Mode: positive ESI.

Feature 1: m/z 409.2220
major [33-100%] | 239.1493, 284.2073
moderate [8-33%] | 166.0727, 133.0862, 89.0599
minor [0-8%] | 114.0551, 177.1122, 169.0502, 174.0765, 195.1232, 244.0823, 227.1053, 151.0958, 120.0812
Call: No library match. No formula scored well. By mass alone: 166.0727 C6H8N5O+, 89.0599 C4H9O2+. RT 1.9 min.

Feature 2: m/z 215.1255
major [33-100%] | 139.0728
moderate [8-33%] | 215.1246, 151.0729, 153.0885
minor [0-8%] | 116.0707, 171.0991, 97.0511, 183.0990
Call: [M+H]+ of C7H14N6O2; a weak lead is 2-N,4-N-bis(methoxymethyl)-1,3,5-triazine-2,4,6-triamine, COCNc1nc(N)nc(NCOC)n1 or something close to it. RT 1.2 min.
Ranked candidates for C7H14N6O2 [M+H]+: 2-N,2-N-bis(methoxymethyl)-1,3,5-triazine-2,4,6-triamine, COCN(COC)c1nc(N)nc(N)n1 (30%) | 2-N,4-N-bis(methoxymethyl)-1,3,5-triazine-2,4,6-triamine, COCNc1nc(N)nc(NCOC)n1 (30%) | something else (40%)

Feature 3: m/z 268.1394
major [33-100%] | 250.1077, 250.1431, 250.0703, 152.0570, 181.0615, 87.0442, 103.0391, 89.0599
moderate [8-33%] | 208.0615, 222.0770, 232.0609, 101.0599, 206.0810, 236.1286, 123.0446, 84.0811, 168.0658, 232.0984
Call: Best ion formula, uncertain: C10H22NO7+. The call may need more than this one scan. RT 1.8 min.

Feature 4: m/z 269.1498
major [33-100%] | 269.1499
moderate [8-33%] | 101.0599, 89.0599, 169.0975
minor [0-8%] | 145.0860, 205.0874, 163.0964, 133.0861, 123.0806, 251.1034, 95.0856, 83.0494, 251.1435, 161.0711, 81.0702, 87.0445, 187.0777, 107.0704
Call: Best ion formula, uncertain: C13H21N2O4+. RT 2.0 min.
Fragment ions: 81.0702 C6H9+ | 83.0494 C5H7O+ | 87.0445 C4H7O2+ | 89.0599 C4H9O2+ | 95.0856 C7H11+ | 101.0599 C5H9O2+ | 107.0704 C4H11O3+ | 123.0806 C8H11O+ | 145.0860 C7H13O3+ | 163.0964 C7H15O4+ | 169.0975 C8H13N2O2+ | 269.1499 C13H21N2O4+ precursor

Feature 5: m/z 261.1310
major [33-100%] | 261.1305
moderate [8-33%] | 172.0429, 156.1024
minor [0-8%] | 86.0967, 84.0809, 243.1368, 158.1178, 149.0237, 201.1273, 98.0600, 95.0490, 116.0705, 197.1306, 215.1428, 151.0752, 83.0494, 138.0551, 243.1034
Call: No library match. No formula scored well. By mass alone: 158.1178 C8H16NO2+, 156.1024 C8H14NO2+, 138.0551 C7H8NO2+, 116.0705 C5H10NO2+, 98.0600 C5H8NO+, 95.0490 C6H7O+, 86.0967 C5H12N+, 84.0809 C5H10N+, 83.0494 C5H7O+. RT 1.6 min.

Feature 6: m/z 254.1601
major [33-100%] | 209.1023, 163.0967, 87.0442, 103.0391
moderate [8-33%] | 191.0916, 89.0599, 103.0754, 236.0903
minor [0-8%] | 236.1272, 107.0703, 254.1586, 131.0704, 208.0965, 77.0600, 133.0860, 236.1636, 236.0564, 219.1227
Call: Ion C10H24NO6+, likely [M+NH4]+ of C10H20O6; structure open. RT 1.9 min.
Fragment ions: 77.0600 C3H9O2+ | 87.0442 C4H7O2+ | 89.0599 C4H9O2+ | 103.0391 C4H7O3+ | 103.0754 C5H11O2+ | 107.0703 C4H11O3+ | 131.0704 C6H11O3+ | 163.0967 C7H15O4+ (C3H9NO2 lost) | 191.0916 C8H15O5+ (C2H9NO lost) | 209.1023 C8H17O6+ (C2H7N lost) | 254.1586 C10H24NO6+ precursor

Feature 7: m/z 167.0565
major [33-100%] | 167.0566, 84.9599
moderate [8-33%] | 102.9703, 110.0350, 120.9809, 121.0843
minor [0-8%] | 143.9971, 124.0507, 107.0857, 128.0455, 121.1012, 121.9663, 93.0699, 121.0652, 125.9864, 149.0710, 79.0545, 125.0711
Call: Best ion formula, uncertain: C6H7N4O2+. Some main peaks are unassigned, so the spectrum may be mixed. RT 1.4 min.

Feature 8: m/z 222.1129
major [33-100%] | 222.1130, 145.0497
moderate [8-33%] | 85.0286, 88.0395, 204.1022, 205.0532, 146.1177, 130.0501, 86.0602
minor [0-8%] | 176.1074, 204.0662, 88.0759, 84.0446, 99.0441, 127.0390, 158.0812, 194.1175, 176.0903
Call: Best ion formula, uncertain: C12H16NO3+. RT 1.1 min.

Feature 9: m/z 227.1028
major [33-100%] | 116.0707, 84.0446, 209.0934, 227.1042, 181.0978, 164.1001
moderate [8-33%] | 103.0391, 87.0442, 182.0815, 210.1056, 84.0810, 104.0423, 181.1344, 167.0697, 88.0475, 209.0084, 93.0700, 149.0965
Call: Ion C10H15N2O4+, likely [M+H]+ of C10H14N2O4; structure open. Likely class: Carboxylic acids and derivatives. RT 1.7 min.
Fragment ions: 84.0446 C4H6NO+ | 84.0810 C5H10N+ | 87.0442 C4H7O2+ | 93.0700 C7H9+ | 103.0391 C4H7O3+ | 116.0707 C5H10NO2+ | 167.0697 C9H11O3+ (CH4N2O lost) | 181.0978 C9H13N2O2+ (CH2O2 lost) | 182.0815 C9H12NO3+ (CH3NO lost) | 227.1042 C10H15N2O4+ precursor

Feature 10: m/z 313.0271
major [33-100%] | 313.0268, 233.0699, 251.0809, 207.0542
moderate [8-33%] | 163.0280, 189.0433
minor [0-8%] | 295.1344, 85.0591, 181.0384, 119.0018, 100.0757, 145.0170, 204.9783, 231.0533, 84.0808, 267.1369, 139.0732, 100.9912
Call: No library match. No formula scored well. Neutral losses: SO3 to 233.0699. By mass alone: 100.0757 C5H10NO+, 84.0808 C5H10N+. RT 1.1 min.

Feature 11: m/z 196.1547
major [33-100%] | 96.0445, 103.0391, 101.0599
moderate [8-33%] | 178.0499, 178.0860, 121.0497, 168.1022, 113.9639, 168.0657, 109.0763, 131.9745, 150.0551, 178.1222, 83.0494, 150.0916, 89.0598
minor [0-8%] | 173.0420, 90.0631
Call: The ion is C8H22NO4+. Another ion of the same compound would help confirm this. RT 1.1 min.

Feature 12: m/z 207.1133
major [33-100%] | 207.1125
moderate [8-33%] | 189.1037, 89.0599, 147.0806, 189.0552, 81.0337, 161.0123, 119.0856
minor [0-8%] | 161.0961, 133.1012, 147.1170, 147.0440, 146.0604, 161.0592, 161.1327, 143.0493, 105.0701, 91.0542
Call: Ion C11H15N2O2+, likely [M+H]+ of C11H14N2O2; structure open. RT 1.1 min.
Fragment ions: 81.0337 C5H5O+ | 91.0542 C7H7+ | 105.0701 C8H9+ | 119.0856 C9H11+ (C2H4N2O2 lost) | 143.0493 C10H7O+ (CH8N2O lost) | 146.0604 C9H8NO+ (C2H7NO lost) | 147.0440 C9H7O2+ (C2H8N2 lost) | 147.0806 C10H11O+ (CH4N2O lost) | 161.0592 C10H9O2+ (CH6N2 lost) | 207.1125 C11H15N2O2+ precursor

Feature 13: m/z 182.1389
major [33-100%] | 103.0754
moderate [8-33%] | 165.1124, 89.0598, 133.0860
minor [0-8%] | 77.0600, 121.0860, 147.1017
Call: Likely Triethylene glycol monomethyl ether, COCCOCCOCCO (C7H16O4, [M+NH4]+). Likely class: Organooxygen compounds. RT 1.9 min.
Ranked candidates for C7H16O4 [M+NH4]+: Triethylene glycol monomethyl ether, COCCOCCOCCO (80%) | something else (20%)
Fragment ions: 89.0598 C4H9O2+ (C3H11NO2 lost) | 103.0754 C5H11O2+ (C2H9NO2 lost) | 165.1124 C7H17O4+ (NH3 lost)

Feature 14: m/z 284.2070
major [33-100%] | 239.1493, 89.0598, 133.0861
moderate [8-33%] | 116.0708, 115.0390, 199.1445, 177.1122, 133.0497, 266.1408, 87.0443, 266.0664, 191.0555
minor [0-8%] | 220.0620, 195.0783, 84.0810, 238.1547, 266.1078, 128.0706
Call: Ion C12H30NO6+, likely [M+NH4]+ of C12H26O6; structure open. Likely class: Organooxygen compounds. RT 1.5 min.
Ranked candidates for C12H26O6 [M+NH4]+: 3,6,9,12,15-Pentaoxaheptadecan-1-ol, CCOCCOCCOCCOCCOCCO (41%) | something else (59%)
Fragment ions: 87.0443 C4H7O2+ | 89.0598 C4H9O2+ | 115.0390 C5H7O3+ | 133.0497 C5H9O4+ | 239.1493 C10H23O6+ (C2H7N lost)

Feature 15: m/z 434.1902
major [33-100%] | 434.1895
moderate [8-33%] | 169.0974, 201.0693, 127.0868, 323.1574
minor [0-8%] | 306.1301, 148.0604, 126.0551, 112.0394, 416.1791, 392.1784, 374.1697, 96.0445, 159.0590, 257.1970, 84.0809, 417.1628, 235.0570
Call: Ion C17H32N5O4S2+, likely [M+H]+ of C17H31N5O4S2; structure open. A better scan would help confirm this. RT 1.1 min.
Fragment ions: 84.0809 C5H10N+ | 96.0445 C5H6NO+ | 112.0394 C5H6NO2+ | 126.0551 C6H8NO2+ | 127.0868 C6H11N2O+ | 148.0604 C5H10NO4+ | 159.0590 C6H11N2OS+ | 169.0974 C8H13N2O2+ | 257.1970 C12H25N4O2+ | 306.1301 C12H24N3O2S2+ | 323.1574 C12H27N4O2S2+ | 392.1784 C15H30N5O3S2+ (C2H2O lost) | 416.1791 C17H30N5O3S2+ (H2O lost) | 417.1628 C17H29N4O4S2+ (NH3 lost) | 434.1895 C17H32N5O4S2+ precursor

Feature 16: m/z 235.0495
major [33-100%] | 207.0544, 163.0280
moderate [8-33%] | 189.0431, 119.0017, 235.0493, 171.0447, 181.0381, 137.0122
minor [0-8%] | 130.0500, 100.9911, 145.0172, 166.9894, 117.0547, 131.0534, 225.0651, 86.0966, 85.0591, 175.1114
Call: Likely metal adduct ion. RT 1.1 min.

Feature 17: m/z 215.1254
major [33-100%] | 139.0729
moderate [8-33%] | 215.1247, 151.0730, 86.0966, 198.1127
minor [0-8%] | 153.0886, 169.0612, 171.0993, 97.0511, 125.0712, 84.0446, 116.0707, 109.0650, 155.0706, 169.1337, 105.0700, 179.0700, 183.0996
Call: [M+H]+ of C7H14N6O2; a weak lead is 2-N,4-N-bis(methoxymethyl)-1,3,5-triazine-2,4,6-triamine, COCNc1nc(N)nc(NCOC)n1 or something close to it. RT 1.9 min.
Ranked candidates for C7H14N6O2 [M+H]+: 2-N,2-N-bis(methoxymethyl)-1,3,5-triazine-2,4,6-triamine, COCN(COC)c1nc(N)nc(N)n1 (30%) | 2-N,4-N-bis(methoxymethyl)-1,3,5-triazine-2,4,6-triamine, COCNc1nc(N)nc(NCOC)n1 (30%) | something else (40%)

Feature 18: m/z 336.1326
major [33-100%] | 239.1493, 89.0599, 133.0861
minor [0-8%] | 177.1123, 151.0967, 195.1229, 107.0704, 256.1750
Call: Tentatively O=S(=O)(O)OCCOCCOCCOCCOCCO (C10H22O9S, [M+NH4]+). RT 1.8 min.
Ranked candidates for C10H22O9S [M+NH4]+: O=S(=O)(O)OCCOCCOCCOCCOCCO (69%) | something else (31%)
Fragment ions: 89.0599 C4H9O2+ | 177.1123 C8H17O4+ | 239.1493 C10H23O6+ (H3NO3S lost)

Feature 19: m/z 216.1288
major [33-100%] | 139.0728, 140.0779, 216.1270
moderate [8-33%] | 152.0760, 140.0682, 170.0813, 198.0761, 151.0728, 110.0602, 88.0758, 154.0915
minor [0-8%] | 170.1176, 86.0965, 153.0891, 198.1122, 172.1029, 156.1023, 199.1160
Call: The ion is C7H15N6O2+. The selected precursor is its M+1 isotope peak. RT 1.8 min.

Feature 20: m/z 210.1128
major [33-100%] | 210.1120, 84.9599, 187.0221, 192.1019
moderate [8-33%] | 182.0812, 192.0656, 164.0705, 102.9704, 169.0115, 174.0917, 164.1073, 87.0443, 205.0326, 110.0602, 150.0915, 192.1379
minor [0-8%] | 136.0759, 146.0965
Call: Best ion formula, uncertain: C11H16NO3+. RT 1.2 min.

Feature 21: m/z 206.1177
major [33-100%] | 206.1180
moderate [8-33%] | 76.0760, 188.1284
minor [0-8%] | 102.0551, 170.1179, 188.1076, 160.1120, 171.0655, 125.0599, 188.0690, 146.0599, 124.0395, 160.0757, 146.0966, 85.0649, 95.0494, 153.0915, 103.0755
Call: Best ion formula, uncertain: C12H16NO2+. RT 1.8 min.
Fragment ions: 76.0760 C3H10NO+ | 85.0649 C5H9O+ | 95.0494 C6H7O+ | 102.0551 C4H8NO2+ | 103.0755 C5H11O2+ | 124.0395 C6H6NO2+ (C6H10 lost) | 125.0599 C7H9O2+ (C5H7N lost) | 146.0599 C9H8NO+ (C3H8O lost) | 146.0966 C10H12N+ (C2H4O2 lost) | 153.0915 C9H13O2+ (C3H3N lost) | 160.0757 C10H10NO+ (C2H6O lost) | 160.1120 C11H14N+ (CH2O2 lost) | 188.1076 C12H14NO+ (H2O lost) | 206.1180 C12H16NO2+ precursor

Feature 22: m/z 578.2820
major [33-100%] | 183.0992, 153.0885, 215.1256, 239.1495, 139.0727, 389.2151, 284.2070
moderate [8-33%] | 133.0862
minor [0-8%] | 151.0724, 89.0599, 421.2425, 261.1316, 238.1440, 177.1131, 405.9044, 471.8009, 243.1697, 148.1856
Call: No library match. No formula scored well. By mass alone: 89.0599 C4H9O2+. RT 1.8 min.

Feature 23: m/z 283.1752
major [33-100%] | 89.0599, 133.0860
moderate [8-33%] | 87.0442, 265.1198, 177.1131, 101.0598
minor [0-8%] | 103.0390, 183.1134, 131.0704, 195.1232, 265.0827, 88.0396, 237.1243, 265.1552, 260.0879, 84.0810, 119.0858, 81.0701
Call: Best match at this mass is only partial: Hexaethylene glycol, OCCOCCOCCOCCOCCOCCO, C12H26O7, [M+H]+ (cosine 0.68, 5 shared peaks). Formula candidates: C12H27O7+ (score 0.45, explains 57%). By mass alone: 89.0599 C4H9O2+, 88.0396 C3H6NO2+. RT 2.1 min.

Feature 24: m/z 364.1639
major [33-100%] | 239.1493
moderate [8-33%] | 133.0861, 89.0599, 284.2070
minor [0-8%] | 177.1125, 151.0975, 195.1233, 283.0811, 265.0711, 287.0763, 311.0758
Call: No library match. Formula candidates: C14H27N3O6P+ (score 0.44, explains 73%). Neutral losses: SO3 to 284.2070. By mass alone: 89.0599 C4H9O2+. RT 1.8 min.

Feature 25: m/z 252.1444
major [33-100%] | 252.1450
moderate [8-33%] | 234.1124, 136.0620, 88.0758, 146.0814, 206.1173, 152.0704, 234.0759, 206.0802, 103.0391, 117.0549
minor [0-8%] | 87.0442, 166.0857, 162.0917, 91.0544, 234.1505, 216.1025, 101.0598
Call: The ion is C10H22NO6+. Another ion of the same compound would help confirm this. RT 1.4 min.

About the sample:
Source given for the study: environmental samples
Acquired on: Q Exactive
Study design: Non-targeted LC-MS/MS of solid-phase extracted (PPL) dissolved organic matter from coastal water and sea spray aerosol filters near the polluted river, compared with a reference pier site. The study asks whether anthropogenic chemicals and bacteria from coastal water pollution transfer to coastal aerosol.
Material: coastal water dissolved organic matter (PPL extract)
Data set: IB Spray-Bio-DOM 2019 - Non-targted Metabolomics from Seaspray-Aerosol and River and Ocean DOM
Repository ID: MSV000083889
